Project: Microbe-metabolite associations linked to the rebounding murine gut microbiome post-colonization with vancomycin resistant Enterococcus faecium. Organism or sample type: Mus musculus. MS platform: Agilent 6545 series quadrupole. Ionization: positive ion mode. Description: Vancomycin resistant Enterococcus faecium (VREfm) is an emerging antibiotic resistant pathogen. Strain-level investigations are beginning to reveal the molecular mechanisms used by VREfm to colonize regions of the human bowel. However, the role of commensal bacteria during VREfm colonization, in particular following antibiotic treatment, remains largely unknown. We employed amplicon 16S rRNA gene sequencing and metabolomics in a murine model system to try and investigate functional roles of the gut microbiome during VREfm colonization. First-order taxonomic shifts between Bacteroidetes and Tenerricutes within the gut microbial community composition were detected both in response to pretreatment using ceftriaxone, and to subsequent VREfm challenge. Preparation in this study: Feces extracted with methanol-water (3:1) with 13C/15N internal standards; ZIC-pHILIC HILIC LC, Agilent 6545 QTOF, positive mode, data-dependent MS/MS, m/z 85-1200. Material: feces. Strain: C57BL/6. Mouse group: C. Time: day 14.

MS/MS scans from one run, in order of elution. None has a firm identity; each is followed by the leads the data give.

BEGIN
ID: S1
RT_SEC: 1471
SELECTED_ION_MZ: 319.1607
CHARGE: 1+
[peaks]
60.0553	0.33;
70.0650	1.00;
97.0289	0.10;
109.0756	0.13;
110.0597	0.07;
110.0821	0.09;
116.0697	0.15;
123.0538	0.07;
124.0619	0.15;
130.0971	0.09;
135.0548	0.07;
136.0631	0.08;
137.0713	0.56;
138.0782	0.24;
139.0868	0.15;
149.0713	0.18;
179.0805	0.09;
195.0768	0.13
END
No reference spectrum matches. Formula: undetermined. Small ions: 135.0548 C7H7N2O+, 130.0971 C5H12N3O+, 110.0597 C6H8NO+, 109.0756 C6H9N2+, 70.0650 C4H8N+. Often a marker: 70.0650 (proline immonium); isomers are possible.

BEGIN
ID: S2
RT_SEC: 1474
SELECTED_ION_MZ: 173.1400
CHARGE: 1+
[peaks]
55.0543	0.07 (C4H7+);
60.0433	0.10;
60.0544	0.07;
72.0443	0.57 (C3H6NO+);
72.0802	0.69 (C4H10N+);
73.0396	0.04 (C2H5N2O+);
97.0752	0.08 (C5H9N2+ loss of C2H8N2O);
98.0583	0.06;
113.1077	0.29 (C6H13N2+ loss of CH4N2O);
114.0920	1.00 (C6H12NO+ (piece *CCCCNC(C)=O));
115.0872	0.05 (C5H11N2O+ loss of C2H6N2);
173.1396	0.04 (C7H17N4O+ precursor)
END
[M+H]+ of C7H16N4O, probably Acetylagmatine, CC(=O)NCCCCNC(=N)N. Likely class: Carboxylic acids and derivatives. (p = 0.74).
Chance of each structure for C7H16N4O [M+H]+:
  Acetylagmatine, CC(=O)NCCCCNC(=N)N: 74%
  other: 26%

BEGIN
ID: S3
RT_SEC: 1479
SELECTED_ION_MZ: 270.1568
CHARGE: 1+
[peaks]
58.0653	0.11 (C3H8N+);
68.0492	0.60 (C4H6N+);
70.0649	0.49 (C4H8N+);
80.0487	0.08 (C5H6N+);
86.0601	0.70 (C4H8NO+);
96.0437	0.16 (C5H6NO+);
98.0592	0.75 (C5H8NO+);
113.0713	0.09 (C5H9N2O+);
114.0546	0.17 (C5H8NO2+);
120.0810	0.54 (C8H10N+);
123.0124	0.08;
123.0556	0.16 (C6H7N2O+);
141.0658	1.00 (C6H9N2O2+);
165.0629	0.13;
165.1021	0.48 (C9H13N2O+);
183.1145	0.08;
193.0945	0.09;
211.1081	0.48 (C10H15N2O3+ loss of CH5N3)
END
Likely formula C11H19N5O3 ([M+H]+, ion C11H20N5O3+). (p = 0.75)

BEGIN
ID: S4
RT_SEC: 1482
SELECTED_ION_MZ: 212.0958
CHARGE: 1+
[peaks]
41.0383	0.11 (C3H5+);
45.0326	0.04 (C2H5O+);
46.0647	0.05 (C2H8N+);
58.0646	0.10 (C3H8N+);
59.0487	0.10 (C3H7O+);
72.0805	0.23 (C4H10N+);
86.0952	0.01;
88.0755	0.04 (C4H10NO+);
89.0596	0.01;
90.0913	0.38 (C4H12NO+);
123.0109	0.35 (C3H7O3S+ loss of C4H11NO);
166.0530	0.02 (C5H12NO3S+ loss of C2H6O);
168.0685	0.16 (C5H14NO3S+ loss of C2H4O);
212.0952	1.00 (C7H18NO4S+ precursor)
END
Composition C7H18NO4S+; not identified further. Likely class: Organic sulfonic acids and derivatives. (p = 1.00).
Chance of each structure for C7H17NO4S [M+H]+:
  C[N+](C)(CCO)CCCS(=O)(=O)[O-]: 30%
  other: 70%

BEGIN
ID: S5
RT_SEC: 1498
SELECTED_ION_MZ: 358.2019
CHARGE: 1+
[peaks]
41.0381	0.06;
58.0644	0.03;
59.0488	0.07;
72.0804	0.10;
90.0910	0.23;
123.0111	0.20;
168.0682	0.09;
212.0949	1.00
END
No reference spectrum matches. Formula: undetermined. Small ions: 90.0910 C4H12NO+, 72.0804 C4H10N+, 59.0488 C3H7O+, 41.0381 C3H5+.

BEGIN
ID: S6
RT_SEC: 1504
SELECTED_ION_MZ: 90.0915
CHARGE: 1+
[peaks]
41.0387	0.06 (C3H5+ loss of CH7NO);
42.0334	0.14 (C2H4N+ loss of C2H8O);
43.0532	0.08 (C3H7+ loss of CH5NO);
44.0481	0.13;
45.0336	0.25 (C2H5O+ loss of C2H7N);
46.0646	0.19 (C2H8N+ loss of C2H4O);
53.0382	0.05;
55.0538	1.00 (C4H7+ loss of H2O + NH3);
57.0555	0.04;
58.0411	0.05;
72.0801	0.24 (C4H10N+ loss of H2O);
73.0653	0.03;
90.0890	0.06
END
[M+H]+ of C4H11NO; best candidate, uncertain: Dimethylethanolamine, CN(C)CCO. (p = 0.56).
Chance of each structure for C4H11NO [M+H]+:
  Dimethylethanolamine, CN(C)CCO: 56%
  3-aminobutan-2-ol, CC(N)C(C)O: 15%
  other: 29%

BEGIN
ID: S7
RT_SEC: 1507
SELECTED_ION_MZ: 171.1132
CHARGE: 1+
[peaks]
72.0804	0.03;
84.0805	0.07 (C5H10N+ loss of C3H5NO2);
108.0804	0.19 (C7H10N+ loss of CH5NO2);
125.1070	1.00 (C7H13N2+ loss of CH2O2);
126.0909	0.03;
154.0869	0.06 (C8H12NO2+ loss of NH3);
171.1122	0.34 (C8H15N2O2+ precursor)
END
Likely formula C8H14N2O2 ([M+H]+, ion C8H15N2O2+). (p = 0.89)

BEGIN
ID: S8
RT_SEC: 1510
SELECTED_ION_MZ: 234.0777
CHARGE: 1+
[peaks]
112.0737	0.16 (C4H11NNaO+);
144.9927	0.72 (C3H6NaO3S+ loss of C4H11NO);
215.9531	0.02;
234.0773	1.00 (C7H17NNaO4S+ precursor)
END
Likely formula C7H17NO4S ([M+Na]+, ion C7H17NNaO4S+). Likely class: Organic sulfonic acids and derivatives. (p = 0.83).
Chance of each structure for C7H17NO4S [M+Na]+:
  C[N+](C)(CCO)CCCS(=O)(=O)[O-]: 27%
  other: 73%
